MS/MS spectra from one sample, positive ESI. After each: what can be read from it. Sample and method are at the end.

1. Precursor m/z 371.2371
TALL, over 20%: 273.1277 [C20H17O+ (loss of C7H14)]; 371.2370 [C27H31O+ (precursor)] | MEDIUM, 5 to 20%: 83.0861 [C6H11+]; 105.0705 [C8H9+]; 109.1017 [C8H13+]; 221.0966 [C16H13O+ (loss of C11H18)]; 245.1328 [C19H17+ (loss of C8H14O)]; 261.1277 [C19H17O+ (loss of C8H14)]; 288.1505; 301.1581; 311.3127; 339.3087 | SHORT, up to 5%: 81.0704 [C6H9+]; 93.0703 [C7H9+]; 95.0861 [C7H11+]; 107.0862 [C8H11+]; 121.1014 [C9H13+]; 123.0809 [C8H11O+]; 177.1271 [C12H17O+ (loss of C15H14)]; 183.1164; 207.1172 [C16H15+ (loss of C11H16O)]; 231.1172 [C18H15+ (loss of C9H16O)]; 233.1347; 243.1172 [C19H15+ (loss of C8H16O)]; 268.2641; 273.1599; 275.1432 [C20H19O+ (loss of C7H12)]; 323.1821
What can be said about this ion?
Best ion formula, uncertain: C27H31O+. Confidence 0.51. tR 11.5 min.

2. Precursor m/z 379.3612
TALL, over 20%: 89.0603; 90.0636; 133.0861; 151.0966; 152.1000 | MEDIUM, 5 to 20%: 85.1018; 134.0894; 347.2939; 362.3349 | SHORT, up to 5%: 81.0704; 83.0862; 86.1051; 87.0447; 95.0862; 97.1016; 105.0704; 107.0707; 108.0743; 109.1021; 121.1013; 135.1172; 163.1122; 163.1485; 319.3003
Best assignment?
Tentatively 2-[2-(2-pentadecoxyethoxy)ethoxy]ethanol, CCCCCCCCCCCCCCCOCCOCCOCCO or a related isomer (C21H44O4, [M+NH4]+). The selected precursor is its M+1 isotope peak. Confidence 0.51. tR 11.5 min.

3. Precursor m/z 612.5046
TALL, over 20%: 89.0603; 133.0862 | MEDIUM, 5 to 20%: 83.0861 [C6H11+]; 85.1018 [C6H13+]; 87.0447 [C4H7O2+]; 97.1016 [C7H13+]; 111.1172 [C8H15+]; 117.0920 [C6H13O2+]; 177.1124 | SHORT, up to 5%: 81.0702 [C6H9+]; 146.9039; 147.1167; 154.1087; 172.8243; 221.1387; 256.3076; 313.3099; 319.9097; 482.4624; 531.2153
Identity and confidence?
Tentatively CCCCCCCCCCCCCCCCOCCOCCOCCOCCOCCOCCOCCOCCO or a related isomer (C32H66O9, [M+NH4]+). Class: Organooxygen compounds. Confidence 0.52. tR 11.7 min.
Structure candidates for C32H66O9 [M+NH4]+, most likely first: CCCCCCCCCCCCCCCCOCCOCCOCCOCCOCCOCCOCCOCCO (52%); not listed (48%)

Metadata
Source given for the study: environmental samples
MS platform: Q Exactive
Preparation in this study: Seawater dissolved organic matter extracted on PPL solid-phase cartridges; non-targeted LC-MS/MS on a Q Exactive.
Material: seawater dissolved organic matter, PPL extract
Extract: PPL solid-phase extraction
Setting: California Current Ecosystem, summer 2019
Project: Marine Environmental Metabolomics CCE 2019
